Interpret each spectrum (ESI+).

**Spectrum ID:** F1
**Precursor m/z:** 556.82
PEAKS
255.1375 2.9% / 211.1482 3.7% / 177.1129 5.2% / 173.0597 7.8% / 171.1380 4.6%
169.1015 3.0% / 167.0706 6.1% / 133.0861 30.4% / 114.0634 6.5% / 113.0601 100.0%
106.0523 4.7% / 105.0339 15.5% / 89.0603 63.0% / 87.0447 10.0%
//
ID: Fragments with one fitting formula: 113.0601 C6H9O2+, 89.0603 C4H9O2+, 87.0447 C4H7O2+. Commonly read as 89.0603 (polyethylene glycol unit), though other structures fit. RT = 14.4 min

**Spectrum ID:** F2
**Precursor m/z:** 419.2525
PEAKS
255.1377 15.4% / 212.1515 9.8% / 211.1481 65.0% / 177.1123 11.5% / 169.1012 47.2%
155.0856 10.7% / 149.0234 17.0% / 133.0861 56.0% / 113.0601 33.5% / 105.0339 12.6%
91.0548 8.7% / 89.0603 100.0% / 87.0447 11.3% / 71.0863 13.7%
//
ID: Fragments with one fitting formula: 113.0601 C6H9O2+, 91.0548 C7H7+, 89.0603 C4H9O2+, 87.0447 C4H7O2+, 71.0863 C5H11+. Commonly read as 89.0603 (polyethylene glycol unit), though other structures fit. RT = 14.3 min

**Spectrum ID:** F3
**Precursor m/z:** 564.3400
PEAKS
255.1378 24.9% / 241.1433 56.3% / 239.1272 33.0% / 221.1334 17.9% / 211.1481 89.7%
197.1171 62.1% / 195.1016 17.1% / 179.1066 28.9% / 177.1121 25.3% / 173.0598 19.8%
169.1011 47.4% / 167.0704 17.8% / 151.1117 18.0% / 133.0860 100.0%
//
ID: Not annotated. RT = 14.2 min

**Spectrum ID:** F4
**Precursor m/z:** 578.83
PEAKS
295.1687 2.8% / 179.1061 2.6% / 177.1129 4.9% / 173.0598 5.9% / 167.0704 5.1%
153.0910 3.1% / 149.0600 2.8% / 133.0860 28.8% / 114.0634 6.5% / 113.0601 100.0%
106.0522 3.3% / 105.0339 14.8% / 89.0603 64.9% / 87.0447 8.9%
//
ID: Fragments with one fitting formula: 113.0601 C6H9O2+, 89.0603 C4H9O2+, 87.0447 C4H7O2+. Commonly read as 89.0603 (polyethylene glycol unit), though other structures fit. RT = 14.4 min

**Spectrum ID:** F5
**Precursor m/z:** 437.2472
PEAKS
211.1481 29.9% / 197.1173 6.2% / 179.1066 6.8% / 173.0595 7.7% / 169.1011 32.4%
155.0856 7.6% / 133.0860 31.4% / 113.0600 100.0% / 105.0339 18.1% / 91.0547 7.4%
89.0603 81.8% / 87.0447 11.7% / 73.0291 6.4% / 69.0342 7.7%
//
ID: Fragments with one fitting formula: 113.0600 C6H9O2+, 91.0547 C7H7+, 89.0603 C4H9O2+, 87.0447 C4H7O2+, 73.0291 C3H5O2+, 69.0342 C4H5O+. Commonly read as 89.0603 (polyethylene glycol unit), though other structures fit. RT = 14.3 min

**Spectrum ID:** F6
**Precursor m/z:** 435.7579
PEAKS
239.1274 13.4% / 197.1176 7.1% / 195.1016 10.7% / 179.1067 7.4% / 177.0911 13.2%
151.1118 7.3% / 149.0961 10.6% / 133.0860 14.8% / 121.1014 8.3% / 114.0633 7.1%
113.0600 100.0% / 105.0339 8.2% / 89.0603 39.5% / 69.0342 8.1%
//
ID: Fragments with one fitting formula: 121.1014 C9H13+, 113.0600 C6H9O2+, 89.0603 C4H9O2+, 69.0342 C4H5O+. Commonly read as 89.0603 (polyethylene glycol unit), though other structures fit. RT = 14.4 min

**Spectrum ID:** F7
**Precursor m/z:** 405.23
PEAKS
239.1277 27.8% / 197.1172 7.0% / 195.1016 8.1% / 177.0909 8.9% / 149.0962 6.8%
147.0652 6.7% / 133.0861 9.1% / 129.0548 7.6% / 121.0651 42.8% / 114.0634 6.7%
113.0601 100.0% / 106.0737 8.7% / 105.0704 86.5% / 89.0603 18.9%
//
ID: Fragments with one fitting formula: 121.0651 C8H9O+, 113.0601 C6H9O2+, 105.0704 C8H9+, 89.0603 C4H9O2+. Commonly read as 89.0603 (polyethylene glycol unit), though other structures fit. RT = 14.5 min

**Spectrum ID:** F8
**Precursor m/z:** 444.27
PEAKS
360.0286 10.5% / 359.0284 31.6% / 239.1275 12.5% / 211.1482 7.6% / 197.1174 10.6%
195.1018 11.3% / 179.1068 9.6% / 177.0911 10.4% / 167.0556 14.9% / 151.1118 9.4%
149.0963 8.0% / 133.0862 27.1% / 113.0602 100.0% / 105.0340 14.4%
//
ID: Fragments with one fitting formula: 113.0602 C6H9O2+. RT = 14.5 min

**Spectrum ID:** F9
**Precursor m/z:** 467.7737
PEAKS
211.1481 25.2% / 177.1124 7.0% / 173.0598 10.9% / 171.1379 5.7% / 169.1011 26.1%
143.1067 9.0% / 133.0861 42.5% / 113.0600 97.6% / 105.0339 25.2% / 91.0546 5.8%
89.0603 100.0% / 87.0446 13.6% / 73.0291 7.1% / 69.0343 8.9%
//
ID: Fragments with one fitting formula: 113.0600 C6H9O2+, 91.0546 C7H7+, 89.0603 C4H9O2+, 87.0446 C4H7O2+, 73.0291 C3H5O2+, 69.0343 C4H5O+. Commonly read as 89.0603 (polyethylene glycol unit), though other structures fit. RT = 14.3 min

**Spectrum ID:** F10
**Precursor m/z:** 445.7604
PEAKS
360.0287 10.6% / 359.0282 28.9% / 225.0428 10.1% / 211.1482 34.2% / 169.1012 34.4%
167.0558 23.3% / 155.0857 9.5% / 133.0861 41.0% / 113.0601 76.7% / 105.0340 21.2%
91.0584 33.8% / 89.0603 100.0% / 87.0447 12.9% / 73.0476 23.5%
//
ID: Fragments with one fitting formula: 113.0601 C6H9O2+, 89.0603 C4H9O2+, 87.0447 C4H7O2+. Commonly read as 89.0603 (polyethylene glycol unit), though other structures fit. RT = 14.3 min

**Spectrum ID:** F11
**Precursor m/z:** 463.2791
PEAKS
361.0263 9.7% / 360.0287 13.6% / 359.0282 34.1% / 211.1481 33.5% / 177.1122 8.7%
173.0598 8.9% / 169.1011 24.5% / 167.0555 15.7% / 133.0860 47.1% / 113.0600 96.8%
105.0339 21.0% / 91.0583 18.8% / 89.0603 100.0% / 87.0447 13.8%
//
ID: Fragments with one fitting formula: 113.0600 C6H9O2+, 89.0603 C4H9O2+, 87.0447 C4H7O2+. Commonly read as 89.0603 (polyethylene glycol unit), though other structures fit. RT = 14.3 min

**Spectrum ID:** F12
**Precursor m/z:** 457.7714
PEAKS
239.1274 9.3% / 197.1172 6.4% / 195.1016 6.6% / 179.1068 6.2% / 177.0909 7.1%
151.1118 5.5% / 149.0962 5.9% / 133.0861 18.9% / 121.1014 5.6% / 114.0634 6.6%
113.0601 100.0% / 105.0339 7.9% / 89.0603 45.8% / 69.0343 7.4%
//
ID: Fragments with one fitting formula: 121.1014 C9H13+, 113.0601 C6H9O2+, 89.0603 C4H9O2+, 69.0343 C4H5O+. Commonly read as 89.0603 (polyethylene glycol unit), though other structures fit. RT = 14.4 min

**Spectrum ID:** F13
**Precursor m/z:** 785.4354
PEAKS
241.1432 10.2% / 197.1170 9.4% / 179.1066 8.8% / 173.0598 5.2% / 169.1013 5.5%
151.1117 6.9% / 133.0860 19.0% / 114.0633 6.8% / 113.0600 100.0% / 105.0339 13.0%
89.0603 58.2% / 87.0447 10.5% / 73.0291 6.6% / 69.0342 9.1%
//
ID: Fragments with one fitting formula: 113.0600 C6H9O2+, 89.0603 C4H9O2+, 87.0447 C4H7O2+, 73.0291 C3H5O2+, 69.0342 C4H5O+. Commonly read as 89.0603 (polyethylene glycol unit), though other structures fit. RT = 14.2 min

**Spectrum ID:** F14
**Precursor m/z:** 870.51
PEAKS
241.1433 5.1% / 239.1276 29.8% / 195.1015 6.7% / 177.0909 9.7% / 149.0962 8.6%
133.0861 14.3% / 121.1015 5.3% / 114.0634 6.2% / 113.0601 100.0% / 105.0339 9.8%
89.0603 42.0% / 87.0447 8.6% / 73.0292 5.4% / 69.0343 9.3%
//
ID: Fragments with one fitting formula: 121.1015 C9H13+, 113.0601 C6H9O2+, 89.0603 C4H9O2+, 87.0447 C4H7O2+, 73.0292 C3H5O2+, 69.0343 C4H5O+. Commonly read as 89.0603 (polyethylene glycol unit), though other structures fit. RT = 14.4 min

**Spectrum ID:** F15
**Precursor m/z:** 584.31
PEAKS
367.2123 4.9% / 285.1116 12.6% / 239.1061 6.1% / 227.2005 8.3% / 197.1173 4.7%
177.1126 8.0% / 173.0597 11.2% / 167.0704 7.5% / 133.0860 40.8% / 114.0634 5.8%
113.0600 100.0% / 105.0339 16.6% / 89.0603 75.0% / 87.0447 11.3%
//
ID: Fragments with one fitting formula: 113.0600 C6H9O2+, 89.0603 C4H9O2+, 87.0447 C4H7O2+. Commonly read as 89.0603 (polyethylene glycol unit), though other structures fit. RT = 14.4 min

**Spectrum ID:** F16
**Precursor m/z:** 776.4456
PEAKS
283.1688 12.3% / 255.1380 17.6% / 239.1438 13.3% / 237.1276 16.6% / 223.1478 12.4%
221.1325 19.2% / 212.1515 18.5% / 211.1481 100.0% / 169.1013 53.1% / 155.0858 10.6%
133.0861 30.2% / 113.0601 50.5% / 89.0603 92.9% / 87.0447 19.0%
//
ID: Fragments with one fitting formula: 155.0858 C12H11+, 113.0601 C6H9O2+, 89.0603 C4H9O2+, 87.0447 C4H7O2+. Commonly read as 89.0603 (polyethylene glycol unit), though other structures fit. RT = 14.3 min

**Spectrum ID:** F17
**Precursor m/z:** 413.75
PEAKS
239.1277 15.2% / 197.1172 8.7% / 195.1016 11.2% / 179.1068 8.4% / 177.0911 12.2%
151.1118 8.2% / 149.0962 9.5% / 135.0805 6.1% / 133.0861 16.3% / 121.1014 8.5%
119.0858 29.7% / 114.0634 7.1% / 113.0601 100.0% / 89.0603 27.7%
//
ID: Fragments with one fitting formula: 121.1014 C9H13+, 119.0858 C9H11+, 113.0601 C6H9O2+, 89.0603 C4H9O2+. Commonly read as 89.0603 (polyethylene glycol unit), though other structures fit. RT = 14.5 min

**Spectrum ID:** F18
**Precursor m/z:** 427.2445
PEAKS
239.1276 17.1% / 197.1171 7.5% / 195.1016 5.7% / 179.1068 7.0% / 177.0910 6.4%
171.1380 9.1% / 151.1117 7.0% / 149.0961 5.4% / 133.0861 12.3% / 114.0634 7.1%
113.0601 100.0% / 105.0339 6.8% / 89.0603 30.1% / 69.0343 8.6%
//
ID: Fragments with one fitting formula: 113.0601 C6H9O2+, 89.0603 C4H9O2+, 69.0343 C4H5O+. Commonly read as 89.0603 (polyethylene glycol unit), though other structures fit. RT = 14.5 min

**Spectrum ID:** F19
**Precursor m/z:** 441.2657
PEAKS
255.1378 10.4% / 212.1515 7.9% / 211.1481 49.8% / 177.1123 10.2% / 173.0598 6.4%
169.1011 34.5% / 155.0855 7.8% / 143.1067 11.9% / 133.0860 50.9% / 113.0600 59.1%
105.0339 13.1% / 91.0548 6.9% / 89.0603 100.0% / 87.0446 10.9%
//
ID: Fragments with one fitting formula: 113.0600 C6H9O2+, 91.0548 C7H7+, 89.0603 C4H9O2+, 87.0446 C4H7O2+. Commonly read as 89.0603 (polyethylene glycol unit), though other structures fit. RT = 14.3 min

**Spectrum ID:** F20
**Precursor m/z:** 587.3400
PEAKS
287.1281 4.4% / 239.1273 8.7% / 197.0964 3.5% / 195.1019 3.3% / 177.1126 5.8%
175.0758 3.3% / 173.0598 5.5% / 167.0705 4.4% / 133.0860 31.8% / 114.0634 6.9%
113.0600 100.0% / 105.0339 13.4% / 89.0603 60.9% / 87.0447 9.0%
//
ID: Fragments with one fitting formula: 113.0600 C6H9O2+, 89.0603 C4H9O2+, 87.0447 C4H7O2+. Commonly read as 89.0603 (polyethylene glycol unit), though other structures fit. RT = 14.4 min

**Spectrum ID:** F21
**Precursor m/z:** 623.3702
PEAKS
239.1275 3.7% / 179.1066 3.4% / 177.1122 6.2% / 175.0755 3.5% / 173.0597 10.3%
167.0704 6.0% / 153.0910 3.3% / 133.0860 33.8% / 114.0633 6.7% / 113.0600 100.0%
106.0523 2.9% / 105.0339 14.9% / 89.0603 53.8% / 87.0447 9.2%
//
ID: Fragments with one fitting formula: 113.0600 C6H9O2+, 89.0603 C4H9O2+, 87.0447 C4H7O2+. Commonly read as 89.0603 (polyethylene glycol unit), though other structures fit. RT = 14.4 min

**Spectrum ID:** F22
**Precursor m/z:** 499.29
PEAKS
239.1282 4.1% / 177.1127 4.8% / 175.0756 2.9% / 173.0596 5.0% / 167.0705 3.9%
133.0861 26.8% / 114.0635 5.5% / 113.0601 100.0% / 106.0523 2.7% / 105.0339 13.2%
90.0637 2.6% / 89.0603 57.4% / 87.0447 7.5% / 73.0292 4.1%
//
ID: Fragments with one fitting formula: 113.0601 C6H9O2+, 89.0603 C4H9O2+, 87.0447 C4H7O2+. Commonly read as 89.0603 (polyethylene glycol unit), though other structures fit. RT = 14.4 min

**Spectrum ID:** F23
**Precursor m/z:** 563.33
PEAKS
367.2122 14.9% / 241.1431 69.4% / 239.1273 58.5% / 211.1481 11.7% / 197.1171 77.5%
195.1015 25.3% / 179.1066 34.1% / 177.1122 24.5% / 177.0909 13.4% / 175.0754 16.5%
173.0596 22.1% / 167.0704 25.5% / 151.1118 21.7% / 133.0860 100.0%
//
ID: No annotation. RT = 14.4 min

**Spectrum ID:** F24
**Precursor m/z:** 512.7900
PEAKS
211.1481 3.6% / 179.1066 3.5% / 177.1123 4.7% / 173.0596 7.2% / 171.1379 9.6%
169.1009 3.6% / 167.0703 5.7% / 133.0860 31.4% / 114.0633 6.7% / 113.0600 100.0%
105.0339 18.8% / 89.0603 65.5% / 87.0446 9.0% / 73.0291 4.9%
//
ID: Fragments with one fitting formula: 113.0600 C6H9O2+, 89.0603 C4H9O2+, 87.0446 C4H7O2+. Commonly read as 89.0603 (polyethylene glycol unit), though other structures fit. RT = 14.4 min

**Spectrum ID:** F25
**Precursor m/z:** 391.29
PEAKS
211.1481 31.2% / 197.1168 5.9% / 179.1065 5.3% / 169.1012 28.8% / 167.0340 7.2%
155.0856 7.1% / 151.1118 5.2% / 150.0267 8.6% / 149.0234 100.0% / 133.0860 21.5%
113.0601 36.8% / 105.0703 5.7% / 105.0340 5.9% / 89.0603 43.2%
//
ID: Fragments with one fitting formula: 113.0601 C6H9O2+, 105.0703 C8H9+, 89.0603 C4H9O2+. Commonly read as 89.0603 (polyethylene glycol unit), though other structures fit. RT = 14.3 min

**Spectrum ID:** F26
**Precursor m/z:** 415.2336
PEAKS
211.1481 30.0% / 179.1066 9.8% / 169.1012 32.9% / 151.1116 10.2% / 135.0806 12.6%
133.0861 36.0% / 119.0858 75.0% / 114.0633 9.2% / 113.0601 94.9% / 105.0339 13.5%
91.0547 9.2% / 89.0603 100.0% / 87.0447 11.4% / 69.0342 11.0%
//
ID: Fragments with one fitting formula: 119.0858 C9H11+, 113.0601 C6H9O2+, 91.0547 C7H7+, 89.0603 C4H9O2+, 87.0447 C4H7O2+, 69.0342 C4H5O+. Commonly read as 89.0603 (polyethylene glycol unit), though other structures fit. RT = 14.3 min

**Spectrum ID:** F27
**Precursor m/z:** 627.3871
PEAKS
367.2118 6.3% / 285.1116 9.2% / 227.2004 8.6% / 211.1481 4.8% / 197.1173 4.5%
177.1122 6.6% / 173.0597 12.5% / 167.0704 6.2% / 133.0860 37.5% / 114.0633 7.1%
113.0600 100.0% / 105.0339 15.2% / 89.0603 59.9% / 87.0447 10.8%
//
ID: Fragments with one fitting formula: 113.0600 C6H9O2+, 89.0603 C4H9O2+, 87.0447 C4H7O2+. Commonly read as 89.0603 (polyethylene glycol unit), though other structures fit. RT = 14.4 min

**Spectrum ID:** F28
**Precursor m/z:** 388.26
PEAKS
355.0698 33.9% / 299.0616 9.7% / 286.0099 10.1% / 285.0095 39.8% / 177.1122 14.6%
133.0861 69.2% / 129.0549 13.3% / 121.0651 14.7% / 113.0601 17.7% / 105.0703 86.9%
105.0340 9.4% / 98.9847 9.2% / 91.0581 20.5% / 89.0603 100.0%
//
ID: Fragments with one fitting formula: 129.0549 C6H9O3+, 121.0651 C8H9O+, 113.0601 C6H9O2+, 105.0703 C8H9+, 89.0603 C4H9O2+. Commonly read as 89.0603 (polyethylene glycol unit), though other structures fit. RT = 14.4 min

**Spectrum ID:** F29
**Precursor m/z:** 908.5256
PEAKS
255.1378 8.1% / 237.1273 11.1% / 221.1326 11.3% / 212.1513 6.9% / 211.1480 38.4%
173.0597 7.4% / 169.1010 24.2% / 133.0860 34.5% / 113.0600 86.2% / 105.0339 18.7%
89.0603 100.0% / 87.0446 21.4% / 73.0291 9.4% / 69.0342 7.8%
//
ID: Fragments with one fitting formula: 113.0600 C6H9O2+, 89.0603 C4H9O2+, 87.0446 C4H7O2+, 73.0291 C3H5O2+, 69.0342 C4H5O+. Commonly read as 89.0603 (polyethylene glycol unit), though other structures fit. RT = 14.3 min

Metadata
Species: Theonella swinhoei
Mass spectrometer: Q Exactive
Preparation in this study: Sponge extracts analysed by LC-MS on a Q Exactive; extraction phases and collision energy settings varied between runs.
Title: Theonella swinhoei (white chemotype)
